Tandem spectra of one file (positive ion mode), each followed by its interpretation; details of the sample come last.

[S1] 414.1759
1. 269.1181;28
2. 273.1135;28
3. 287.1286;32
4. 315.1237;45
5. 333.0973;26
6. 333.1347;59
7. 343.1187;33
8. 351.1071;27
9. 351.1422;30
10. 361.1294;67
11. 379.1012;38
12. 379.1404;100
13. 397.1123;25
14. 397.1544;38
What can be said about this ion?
Likely formula C19H24O9 ([M+NH4]+, ion C19H28NO9+). Elutes at 3.9 min.
Peaks: 269.1181 = C17H17O3+ (C2H11NO6 lost); 287.1286 = C17H19O4+ (C2H9NO5 lost); 315.1237 = C18H19O5+ (CH9NO4 lost); 333.0973 = C17H17O7+ (C2H11NO2 lost); 343.1187 = C19H19O6+ (H9NO3 lost); 351.1071 = C17H19O8+ (C2H9NO lost); 361.1294 = C19H21O7+ (2 H2O + NH3 lost)

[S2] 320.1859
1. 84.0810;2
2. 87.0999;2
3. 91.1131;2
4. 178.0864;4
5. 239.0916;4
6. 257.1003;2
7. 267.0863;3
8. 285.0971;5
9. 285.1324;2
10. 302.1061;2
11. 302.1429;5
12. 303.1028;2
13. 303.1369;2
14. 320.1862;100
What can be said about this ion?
Tentative composition C18H26NO4+. A better scan would help confirm this. Elutes at 3.1 min.

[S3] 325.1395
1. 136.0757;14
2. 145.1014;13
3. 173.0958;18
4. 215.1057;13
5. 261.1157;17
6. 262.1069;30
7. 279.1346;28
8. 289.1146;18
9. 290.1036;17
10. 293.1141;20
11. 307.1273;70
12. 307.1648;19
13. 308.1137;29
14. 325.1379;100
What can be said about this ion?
Ion formula C15H21N2O6+; adduct and structure open. Elutes at 3.2 min.
Peaks: 136.0757 = C8H10NO+ (C7H11NO5 lost); 145.1014 = C11H13+ (C4H8N2O6 lost); 173.0958 = C12H13O+ (C3H8N2O5 lost); 262.1069 = C14H16NO4+ (CH5NO2 lost); 279.1346 = C14H19N2O4+ (CH2O2 lost); 293.1141 = C14H17N2O5+ (CH4O lost); 308.1137 = C15H18NO6+ (NH3 lost); 325.1379 = C15H21N2O6+ precursor

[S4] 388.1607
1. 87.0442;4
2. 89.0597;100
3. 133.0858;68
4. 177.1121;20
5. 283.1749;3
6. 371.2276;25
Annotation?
Likely formula C17H22O9 ([M+NH4]+, ion C17H26NO9+). Elutes at 3.6 min.
Peaks: 89.0597 = C4H9O2+; 133.0858 = C6H13O3+; 177.1121 = C8H17O4+

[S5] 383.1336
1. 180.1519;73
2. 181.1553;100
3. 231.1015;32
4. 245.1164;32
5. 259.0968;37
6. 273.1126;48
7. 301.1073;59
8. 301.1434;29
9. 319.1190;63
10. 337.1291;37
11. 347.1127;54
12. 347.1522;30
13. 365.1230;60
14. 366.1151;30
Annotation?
Losses from the precursor: H2O to 365.1230, 2 H2O to 347.1127, CH2O2 to 337.1291. Elutes at 3.9 min.

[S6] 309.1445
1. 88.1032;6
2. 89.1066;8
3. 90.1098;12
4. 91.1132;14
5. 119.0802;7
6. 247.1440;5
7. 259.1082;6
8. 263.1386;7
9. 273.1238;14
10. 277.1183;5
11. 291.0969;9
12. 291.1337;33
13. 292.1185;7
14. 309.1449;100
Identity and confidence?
Likely formula C15H20N2O5 ([M+H]+, ion C15H21N2O5+). Elutes at 2.8 min.
Peaks: 89.1066 = C4H13N2+; 247.1440 = C14H19N2O2+ (CH2O3 lost); 259.1082 = C14H15N2O3+ (CH6O2 lost); 263.1386 = C14H19N2O3+ (CH2O2 lost); 273.1238 = C15H17N2O3+ (2 H2O lost); 277.1183 = C14H17N2O4+ (CH4O lost); 291.1337 = C15H19N2O4+ (H2O lost); 292.1185 = C15H18NO5+ (NH3 lost); 309.1449 = C15H21N2O5+ precursor

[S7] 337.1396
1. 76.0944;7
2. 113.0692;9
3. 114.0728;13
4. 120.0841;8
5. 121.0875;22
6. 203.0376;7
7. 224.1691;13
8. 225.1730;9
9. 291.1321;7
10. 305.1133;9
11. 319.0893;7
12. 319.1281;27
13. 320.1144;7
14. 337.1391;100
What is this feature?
Tentative composition C16H21N2O6+. A better scan would help confirm this. Elutes at 3.0 min.

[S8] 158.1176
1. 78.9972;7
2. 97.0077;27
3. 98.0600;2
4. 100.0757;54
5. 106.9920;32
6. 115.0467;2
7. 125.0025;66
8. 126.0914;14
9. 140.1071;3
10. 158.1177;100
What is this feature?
Ion formula C8H16NO2+; adduct and structure open. Elutes at 2.8 min.

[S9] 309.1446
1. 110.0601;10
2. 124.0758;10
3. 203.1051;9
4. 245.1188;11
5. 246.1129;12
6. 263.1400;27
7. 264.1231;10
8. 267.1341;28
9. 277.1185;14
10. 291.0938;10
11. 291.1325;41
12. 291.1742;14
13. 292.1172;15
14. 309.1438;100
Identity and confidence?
Ion formula C15H21N2O5+; adduct and structure open. Elutes at 3.7 min.
Peaks: 110.0601 = C6H8NO+ (C9H13NO4 lost); 124.0758 = C7H10NO+ (C8H11NO4 lost); 246.1129 = C14H16NO3+ (CH5NO2 lost); 263.1400 = C14H19N2O3+ (CH2O2 lost); 264.1231 = C14H18NO4+ (CH3NO lost); 267.1341 = C13H19N2O4+ (C2H2O lost); 277.1185 = C14H17N2O4+ (CH4O lost); 292.1172 = C15H18NO5+ (NH3 lost); 309.1438 = C15H21N2O5+ precursor

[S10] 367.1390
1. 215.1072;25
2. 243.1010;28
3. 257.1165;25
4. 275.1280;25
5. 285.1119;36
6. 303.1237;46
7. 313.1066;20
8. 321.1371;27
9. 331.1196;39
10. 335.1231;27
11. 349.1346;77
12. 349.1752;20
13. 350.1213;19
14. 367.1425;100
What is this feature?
Losses from the precursor: 3 H2O to 313.1066, CH2O2 + H2O to 303.1237. Elutes at 3.7 min.

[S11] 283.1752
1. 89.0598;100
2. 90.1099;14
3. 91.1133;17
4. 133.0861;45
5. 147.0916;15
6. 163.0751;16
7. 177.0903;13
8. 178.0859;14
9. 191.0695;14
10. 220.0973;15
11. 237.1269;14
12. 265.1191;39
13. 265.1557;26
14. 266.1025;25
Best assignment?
Fragments with one fitting formula: 147.0916 C9H11N2+, 133.0861 C6H13O3+, 89.0598 C4H9O2+. Commonly read as 133.0861 (polyethylene glycol unit), 89.0598 (polyethylene glycol unit), though other structures fit. Elutes at 3.0 min.

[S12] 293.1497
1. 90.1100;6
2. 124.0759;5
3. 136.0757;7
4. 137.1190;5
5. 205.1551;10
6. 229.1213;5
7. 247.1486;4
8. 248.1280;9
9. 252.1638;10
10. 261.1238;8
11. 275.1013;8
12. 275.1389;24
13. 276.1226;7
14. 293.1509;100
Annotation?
Likely formula C15H20N2O4 ([M+H]+, ion C15H21N2O4+). Elutes at 3.7 min.
Peaks: 124.0759 = C7H10NO+ (C8H11NO3 lost); 136.0757 = C8H10NO+ (C7H11NO3 lost); 248.1280 = C14H18NO3+ (CH3NO lost); 261.1238 = C14H17N2O3+ (CH4O lost); 275.1389 = C15H19N2O3+ (H2O lost); 276.1226 = C15H18NO4+ (NH3 lost); 293.1509 = C15H21N2O4+ precursor
Candidates for C15H20N2O4 [M+H]+, with the chance of each: 0.06 Bripiodionen, CC(C)C1OC(=C2C(=O)C(CC(N)=O)N=C2O)C=CC1C; 0.05 Epiderstatin, CC1CC(C)C(O)=NC1=CC(=O)CC1CC(=O)N=C(O)C1; 0.89 something else

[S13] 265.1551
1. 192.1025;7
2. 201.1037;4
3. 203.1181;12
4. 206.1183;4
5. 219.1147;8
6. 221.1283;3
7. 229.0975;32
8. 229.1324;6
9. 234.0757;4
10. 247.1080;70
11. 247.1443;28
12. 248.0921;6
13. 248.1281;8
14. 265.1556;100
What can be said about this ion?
Ion formula C14H21N2O3+; adduct and structure open. A better scan would help confirm this. Elutes at 2.8 min.

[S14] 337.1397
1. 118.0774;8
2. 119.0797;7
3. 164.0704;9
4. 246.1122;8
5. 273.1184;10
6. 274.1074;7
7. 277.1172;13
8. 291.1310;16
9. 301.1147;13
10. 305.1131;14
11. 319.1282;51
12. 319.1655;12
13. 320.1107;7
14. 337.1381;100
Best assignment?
Tentative composition C16H21N2O6+. Elutes at 3.2 min.
Peaks: 118.0774 = C9H10+•; 164.0704 = C9H10NO2+ (C7H11NO4 lost); 246.1122 = C14H16NO3+ (C2H5NO3 lost); 274.1074 = C15H16NO4+ (CH5NO2 lost); 305.1131 = C15H17N2O5+ (CH4O lost); 319.1282 = C16H19N2O5+ (H2O lost); 337.1381 = C16H21N2O6+ precursor

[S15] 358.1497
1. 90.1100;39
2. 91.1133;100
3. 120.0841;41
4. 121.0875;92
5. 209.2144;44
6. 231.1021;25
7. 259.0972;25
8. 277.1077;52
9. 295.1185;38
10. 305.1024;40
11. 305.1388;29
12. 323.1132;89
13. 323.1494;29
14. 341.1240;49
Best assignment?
Likely formula C16H20O8 ([M+NH4]+, ion C16H24NO8+). A better scan would help confirm this. Elutes at 3.9 min.
Peaks: 231.1021 = C14H15O3+ (C2H9NO5 lost); 259.0972 = C15H15O4+ (CH9NO4 lost); 277.1077 = C15H17O5+ (CH7NO3 lost); 295.1185 = C15H19O6+ (CH5NO2 lost); 305.1024 = C16H17O6+ (2 H2O + NH3 lost); 323.1132 = C16H19O7+ (H2O + NH3 lost); 341.1240 = C16H21O8+ (NH3 lost)

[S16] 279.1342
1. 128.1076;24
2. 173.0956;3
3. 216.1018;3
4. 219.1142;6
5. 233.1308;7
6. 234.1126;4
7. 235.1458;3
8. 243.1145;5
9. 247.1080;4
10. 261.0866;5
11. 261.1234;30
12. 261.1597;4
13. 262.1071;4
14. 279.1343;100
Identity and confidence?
Tentative composition C14H19N2O4+. Elutes at 3.1 min.
Peaks: 128.1076 = C7H14NO+ (C7H5NO3 lost); 173.0956 = C12H13O+ (C2H6N2O3 lost); 216.1018 = C13H14NO2+ (CH5NO2 lost); 234.1126 = C13H16NO3+ (CH3NO lost); 247.1080 = C13H15N2O3+ (CH4O lost); 261.1234 = C14H17N2O3+ (H2O lost); 262.1071 = C14H16NO4+ (NH3 lost); 279.1343 = C14H19N2O4+ precursor

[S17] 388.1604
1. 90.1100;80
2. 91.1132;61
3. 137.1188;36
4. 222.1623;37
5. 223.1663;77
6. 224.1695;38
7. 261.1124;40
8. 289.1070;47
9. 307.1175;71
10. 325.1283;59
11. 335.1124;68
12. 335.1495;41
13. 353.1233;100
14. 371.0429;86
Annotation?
Tentative composition C17H26NO9+. Elutes at 4.0 min.
Peaks: 222.1623 = C14H22O2+•; 261.1124 = C15H17O4+ (C2H9NO5 lost); 289.1070 = C16H17O5+ (CH9NO4 lost); 307.1175 = C16H19O6+ (CH7NO3 lost); 325.1283 = C16H21O7+ (CH5NO2 lost); 335.1124 = C17H19O7+ (2 H2O + NH3 lost); 353.1233 = C17H21O8+ (H2O + NH3 lost)

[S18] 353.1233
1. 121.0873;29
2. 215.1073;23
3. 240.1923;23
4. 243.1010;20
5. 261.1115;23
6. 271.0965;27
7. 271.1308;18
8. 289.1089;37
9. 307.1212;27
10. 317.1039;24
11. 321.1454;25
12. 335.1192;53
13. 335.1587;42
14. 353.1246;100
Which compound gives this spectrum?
Tentative composition C17H21O8+. Elutes at 3.6 min.

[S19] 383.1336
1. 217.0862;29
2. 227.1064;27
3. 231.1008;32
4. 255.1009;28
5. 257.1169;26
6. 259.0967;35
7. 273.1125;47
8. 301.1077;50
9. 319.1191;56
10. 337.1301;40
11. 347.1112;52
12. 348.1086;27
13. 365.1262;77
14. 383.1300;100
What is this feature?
Not annotated. Elutes at 3.8 min.

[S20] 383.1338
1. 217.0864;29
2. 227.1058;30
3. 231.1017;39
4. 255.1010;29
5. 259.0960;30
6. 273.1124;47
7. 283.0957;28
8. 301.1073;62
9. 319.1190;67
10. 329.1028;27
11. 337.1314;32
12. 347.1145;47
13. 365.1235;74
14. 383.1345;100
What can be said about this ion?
Likely formula C18H22O9 ([M+H]+, ion C18H23O9+). Elutes at 3.7 min.
Peaks: 217.0864 = C13H13O3+ (C5H10O6 lost); 227.1058 = C15H15O2+ (C3H8O7 lost); 231.1017 = C14H15O3+ (C4H8O6 lost); 255.1010 = C16H15O3+ (C2H8O6 lost); 259.0960 = C15H15O4+ (C3H8O5 lost); 273.1124 = C16H17O4+ (C2H6O5 lost); 283.0957 = C17H15O4+ (CH8O5 lost); 301.1073 = C17H17O5+ (CH6O4 lost); 329.1028 = C18H17O6+ (3 H2O lost); 365.1235 = C18H21O8+ (H2O lost); 383.1345 = C18H23O9+ precursor

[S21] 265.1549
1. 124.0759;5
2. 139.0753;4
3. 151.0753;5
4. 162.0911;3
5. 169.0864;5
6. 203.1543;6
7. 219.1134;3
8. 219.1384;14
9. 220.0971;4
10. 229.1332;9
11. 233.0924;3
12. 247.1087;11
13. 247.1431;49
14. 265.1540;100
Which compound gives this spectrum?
Tentative composition C14H21N2O3+. Elutes at 3.2 min.

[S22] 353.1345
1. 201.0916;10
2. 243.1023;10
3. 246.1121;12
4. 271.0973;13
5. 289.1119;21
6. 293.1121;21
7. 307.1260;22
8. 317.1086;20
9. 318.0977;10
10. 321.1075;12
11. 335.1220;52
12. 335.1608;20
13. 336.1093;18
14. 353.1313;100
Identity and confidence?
Losses from the precursor: CH4O to 321.1075, H2O + NH3 to 318.0977. Elutes at 2.9 min.

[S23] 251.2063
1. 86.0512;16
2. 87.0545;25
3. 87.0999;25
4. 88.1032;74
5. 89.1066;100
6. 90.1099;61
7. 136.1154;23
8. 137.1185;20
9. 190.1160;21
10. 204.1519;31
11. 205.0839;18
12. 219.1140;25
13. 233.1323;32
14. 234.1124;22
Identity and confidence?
No annotation. Elutes at 3.7 min.

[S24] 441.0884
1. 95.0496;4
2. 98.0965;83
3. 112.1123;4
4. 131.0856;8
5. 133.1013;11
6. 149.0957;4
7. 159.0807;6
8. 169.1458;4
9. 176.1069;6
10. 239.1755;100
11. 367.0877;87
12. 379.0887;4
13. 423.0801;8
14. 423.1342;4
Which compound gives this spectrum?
Losses from the precursor: C2H2O3 to 367.0877. Fragments with one fitting formula: 133.1013 C10H13+, 131.0856 C10H11+, 98.0965 C6H12N+. Elutes at 3.4 min.

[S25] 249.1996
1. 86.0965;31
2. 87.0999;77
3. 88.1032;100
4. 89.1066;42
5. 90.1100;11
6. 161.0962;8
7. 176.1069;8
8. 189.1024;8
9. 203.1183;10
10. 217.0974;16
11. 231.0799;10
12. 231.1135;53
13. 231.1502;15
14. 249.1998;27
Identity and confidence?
Fragments with one fitting formula: 86.0965 C5H12N+. Commonly read as 86.0965 (leucine or isoleucine immonium), though other structures fit. Elutes at 3.2 min.

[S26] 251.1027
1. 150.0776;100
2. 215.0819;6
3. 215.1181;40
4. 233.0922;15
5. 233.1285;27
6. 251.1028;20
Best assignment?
Tentative composition C12H15N2O4+. Elutes at 3.0 min.

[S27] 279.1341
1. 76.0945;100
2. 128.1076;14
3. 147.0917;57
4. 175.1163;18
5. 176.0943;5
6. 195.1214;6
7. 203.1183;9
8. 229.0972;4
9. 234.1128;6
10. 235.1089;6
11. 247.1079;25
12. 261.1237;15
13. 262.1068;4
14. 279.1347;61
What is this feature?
Ion formula C14H19N2O4+; adduct and structure open. A better scan would help confirm this. Elutes at 3.4 min.

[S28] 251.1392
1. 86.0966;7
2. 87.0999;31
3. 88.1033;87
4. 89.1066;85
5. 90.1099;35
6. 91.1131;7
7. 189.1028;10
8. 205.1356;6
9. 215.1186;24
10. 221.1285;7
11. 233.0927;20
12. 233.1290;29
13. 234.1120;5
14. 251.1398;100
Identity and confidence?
Likely formula C13H18N2O3 ([M+H]+, ion C13H19N2O3+). Elutes at 3.1 min.

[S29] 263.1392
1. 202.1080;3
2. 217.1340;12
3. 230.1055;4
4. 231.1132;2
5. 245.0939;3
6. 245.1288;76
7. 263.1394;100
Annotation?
Likely formula C14H18N2O3 ([M+H]+, ion C14H19N2O3+). Elutes at 3.1 min.
Peaks: 217.1340 = C13H17N2O+ (CH2O2 lost); 245.1288 = C14H17N2O2+ (H2O lost); 263.1394 = C14H19N2O3+ precursor

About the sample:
Source given for the study: environmental samples
MS platform: Q Exactive
Study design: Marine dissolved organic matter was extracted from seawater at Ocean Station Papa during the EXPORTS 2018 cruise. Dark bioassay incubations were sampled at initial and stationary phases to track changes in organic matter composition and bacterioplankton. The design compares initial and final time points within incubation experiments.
Run details: material: seawater dissolved organic matter extract; extract: PPL solid-phase extraction, methanol eluate; setting: dark incubation experiment; time: initial
Dataset: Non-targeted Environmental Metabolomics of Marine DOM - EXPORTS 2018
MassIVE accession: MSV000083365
